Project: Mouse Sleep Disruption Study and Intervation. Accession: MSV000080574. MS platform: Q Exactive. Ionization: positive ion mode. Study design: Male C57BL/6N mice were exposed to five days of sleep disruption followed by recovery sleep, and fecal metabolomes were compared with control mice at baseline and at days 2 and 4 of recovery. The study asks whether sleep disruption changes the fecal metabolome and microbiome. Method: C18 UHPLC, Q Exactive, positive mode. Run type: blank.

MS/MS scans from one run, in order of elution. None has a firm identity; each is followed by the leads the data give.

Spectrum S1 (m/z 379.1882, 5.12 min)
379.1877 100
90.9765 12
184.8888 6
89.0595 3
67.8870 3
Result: Best ion formula, uncertain: C22H28NaO4+.

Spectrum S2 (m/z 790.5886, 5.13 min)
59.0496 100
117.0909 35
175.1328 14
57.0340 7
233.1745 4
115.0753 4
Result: Likely CC(O)COC(C)COC(C)COC(C)COC(C)COC(C)COC(C)COC(C)COC(C)COC(C)COC(C)COC(C)COC(C)CO (C39H80O14, [M+NH4]+). Class: Organooxygen compounds.
Structure candidates for C39H80O14 [M+NH4]+, most likely first: 77% CC(O)COC(C)COC(C)COC(C)COC(C)COC(C)COC(C)COC(C)COC(C)COC(C)COC(C)COC(C)COC(C)CO; 23% something else
Fragment ions: 57.0340: C3H5O+; 59.0496: C3H7O+; 115.0753: C6H11O2+; 117.0909: C6H13O2+; 175.1328: C9H19O3+; 233.1745: C12H25O4+

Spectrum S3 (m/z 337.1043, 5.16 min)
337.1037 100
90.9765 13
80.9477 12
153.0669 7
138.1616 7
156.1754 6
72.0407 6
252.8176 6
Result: Best ion formula, uncertain: C18H18NaO5+. A better scan would help confirm this.
